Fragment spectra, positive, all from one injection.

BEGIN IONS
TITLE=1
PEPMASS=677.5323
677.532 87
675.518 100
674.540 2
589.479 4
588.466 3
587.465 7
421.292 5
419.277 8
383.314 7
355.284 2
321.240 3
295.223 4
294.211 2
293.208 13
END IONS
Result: Best ion formula, uncertain: C39H74NaO7+. It comes off at 11.7 min.

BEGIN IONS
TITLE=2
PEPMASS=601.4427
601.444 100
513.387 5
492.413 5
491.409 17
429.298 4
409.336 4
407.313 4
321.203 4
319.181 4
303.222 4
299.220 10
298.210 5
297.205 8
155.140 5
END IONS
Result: Best ion formula, uncertain: C35H62NaO6+. It comes off at 11.4 min.
Assigned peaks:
297.205 = C17H29O4+
299.220 = C17H31O4+
491.409 = C31H55O4+
601.444 = C35H62NaO6+ (precursor)

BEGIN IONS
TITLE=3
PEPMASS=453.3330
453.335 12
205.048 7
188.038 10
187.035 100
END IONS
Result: Best ion formula, uncertain: C28H46NaO3+. (p = 0.58). It comes off at 10.7 min.
Possible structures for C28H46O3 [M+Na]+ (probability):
Cc1c(O)cc2c(c1C=O)OC(C)(CCCC(C)CCCC(C)CCCC(C)C)CC2 0.11
Cc1cc(O)c(C=O)c2c1OC(C)(CCCC(C)CCCC(C)CCCC(C)C)CC2 0.10
CC(=O)c1c(O)ccc2c1OC(C)(CCCC(C)CCCC(C)CCCC(C)C)CC2 0.06
CC(=O)c1cc2c(cc1O)OC(C)(CCCC(C)CCCC(C)CCCC(C)C)CC2 0.04
other 0.69
Assigned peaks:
187.035 = C9H8NaO3+
453.335 = C28H46NaO3+ (precursor)

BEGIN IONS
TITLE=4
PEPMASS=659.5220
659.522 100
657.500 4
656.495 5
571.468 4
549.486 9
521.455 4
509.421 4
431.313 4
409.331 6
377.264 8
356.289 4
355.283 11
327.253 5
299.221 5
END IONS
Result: Best ion formula, uncertain: C39H72NaO6+. It comes off at 10.7 min.
Assigned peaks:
299.221 = C17H31O4+
327.253 = C19H35O4+
355.283 = C21H39O4+
409.331 = C25H45O4+
521.455 = C33H61O4+
549.486 = C35H65O4+
659.522 = C39H72NaO6+ (precursor)

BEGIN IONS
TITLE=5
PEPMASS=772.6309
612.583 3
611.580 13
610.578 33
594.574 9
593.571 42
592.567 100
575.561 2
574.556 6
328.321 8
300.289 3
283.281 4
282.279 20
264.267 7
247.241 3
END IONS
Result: The ion is C44H86NO9+. It comes off at 11.2 min.

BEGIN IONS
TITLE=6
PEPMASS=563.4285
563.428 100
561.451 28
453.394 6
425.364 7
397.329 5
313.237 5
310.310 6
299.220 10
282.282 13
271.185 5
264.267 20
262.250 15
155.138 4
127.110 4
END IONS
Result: The ion is C32H60NaO6+. This scan alone may not settle the call. It comes off at 11.5 min.

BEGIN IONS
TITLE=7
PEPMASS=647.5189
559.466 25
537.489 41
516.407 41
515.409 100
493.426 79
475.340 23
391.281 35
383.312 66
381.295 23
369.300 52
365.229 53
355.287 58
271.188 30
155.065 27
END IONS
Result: Best ion formula, uncertain: C40H71O6+. This scan alone may not settle the call. (p = 0.62). It comes off at 11.4 min.
Assigned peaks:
271.188 = C15H27O4+
365.229 = C21H33O5+
369.300 = C22H41O4+
381.295 = C23H41O4+
383.312 = C23H43O4+
391.281 = C24H39O4+
475.340 = C29H47O5+
515.409 = C33H55O4+
559.466 = C36H63O4+ loss of C4H8O2

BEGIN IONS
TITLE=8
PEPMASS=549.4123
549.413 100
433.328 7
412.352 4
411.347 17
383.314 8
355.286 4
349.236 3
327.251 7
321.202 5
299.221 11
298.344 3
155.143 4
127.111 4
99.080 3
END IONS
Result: Best ion formula, uncertain: C31H58NaO6+. It comes off at 11.2 min.
Assigned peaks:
99.080 = C6H11O+
127.111 = C8H15O+
155.143 = C10H19O+
299.221 = C17H31O4+
321.202 = C17H30NaO4+
327.251 = C19H35O4+
383.314 = C23H43O4+
411.347 = C25H47O4+
433.328 = C25H46NaO4+
549.413 = C31H58NaO6+ (precursor)

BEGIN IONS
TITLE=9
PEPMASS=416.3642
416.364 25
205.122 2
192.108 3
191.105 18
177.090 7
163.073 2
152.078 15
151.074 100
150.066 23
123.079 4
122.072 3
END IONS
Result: Formula candidates: C26H46N3O+ (score 0.09, explains 75%). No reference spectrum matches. It comes off at 10.8 min.

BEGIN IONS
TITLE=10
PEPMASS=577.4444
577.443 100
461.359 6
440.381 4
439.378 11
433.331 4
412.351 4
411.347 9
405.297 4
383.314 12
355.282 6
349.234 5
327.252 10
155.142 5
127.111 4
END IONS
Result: Best ion formula, uncertain: C33H62NaO6+. It comes off at 11.7 min.
Assigned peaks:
127.111 = C8H15O+
155.142 = C10H19O+
327.252 = C19H35O4+
349.234 = C19H34NaO4+
355.282 = C21H39O4+
383.314 = C23H43O4+
405.297 = C23H42NaO4+
411.347 = C25H47O4+
439.378 = C27H51O4+
461.359 = C27H50NaO4+
577.443 = C33H62NaO6+ (precursor)

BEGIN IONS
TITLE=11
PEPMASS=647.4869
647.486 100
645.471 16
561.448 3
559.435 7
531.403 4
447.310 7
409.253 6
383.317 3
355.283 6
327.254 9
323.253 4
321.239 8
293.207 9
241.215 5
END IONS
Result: Best ion formula, uncertain: C37H68NaO7+. This scan alone may not settle the call. (p = 0.72). It comes off at 11.1 min.
Assigned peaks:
241.215 = C15H29O2+
355.283 = C21H39O4+
559.435 = C35H59O5+ loss of C2H9NaO2
647.486 = C37H68NaO7+ (precursor)

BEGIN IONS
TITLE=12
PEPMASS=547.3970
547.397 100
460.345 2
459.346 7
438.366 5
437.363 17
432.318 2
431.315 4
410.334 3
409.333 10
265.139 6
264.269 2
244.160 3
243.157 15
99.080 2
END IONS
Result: The ion is C31H56NaO6+. It comes off at 10.9 min.

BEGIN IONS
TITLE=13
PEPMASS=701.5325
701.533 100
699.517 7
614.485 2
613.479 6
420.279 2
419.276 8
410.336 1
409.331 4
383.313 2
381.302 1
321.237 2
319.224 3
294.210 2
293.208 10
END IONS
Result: Best ion formula, uncertain: C41H74NaO7+. It comes off at 11.7 min.
Assigned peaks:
321.237 = C18H34NaO3+
701.533 = C41H74NaO7+ (precursor)

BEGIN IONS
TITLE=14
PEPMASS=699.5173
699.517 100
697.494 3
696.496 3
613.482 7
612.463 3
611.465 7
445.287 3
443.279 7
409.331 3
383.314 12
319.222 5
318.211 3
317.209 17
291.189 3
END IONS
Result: Best ion formula, uncertain: C41H72NaO7+. (p = 0.69). It comes off at 11.5 min.
Assigned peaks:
291.189 = C16H28NaO3+
383.314 = C23H43O4+
409.331 = C25H45O4+
445.287 = C25H42NaO5+
611.465 = C39H63O5+ loss of C2H9NaO2
613.482 = C39H65O5+ loss of C2H7NaO2
699.517 = C41H72NaO7+ (precursor)

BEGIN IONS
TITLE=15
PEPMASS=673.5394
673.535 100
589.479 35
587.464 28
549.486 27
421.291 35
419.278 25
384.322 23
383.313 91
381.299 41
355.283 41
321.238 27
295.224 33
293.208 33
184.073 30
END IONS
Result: Formula candidates: C42H73O6+ (score 0.53, explains 96%). Top candidate: [M+H]+ of C42H72O6. Under C42H73O6+: fragments: 589.479 C37H65O5+, 587.464 C37H63O5+, 549.486 C35H65O4+, 421.291 C25H41O5+, 419.278 C25H39O5+, 383.313 C23H43O4+, 381.299 C23H41O4+, 355.283 C21H39O4+, 321.238 C20H33O3+, 295.224 C18H31O3+, 293.208 C18H29O3+. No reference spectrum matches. It comes off at 11.7 min.

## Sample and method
Source given for the study: food metagenome
Mass spectrometer: maXis
Food source: complex
Method: C18 reverse phase UHPLC, maXis Impact HD, ESI positive, LC-MS/MS
Material: Bechamel Lasagna
Extract: ethanol-water (19:1)
Dataset: GFOP - Food - Italy - Italy plate1
Tags: food, Italy
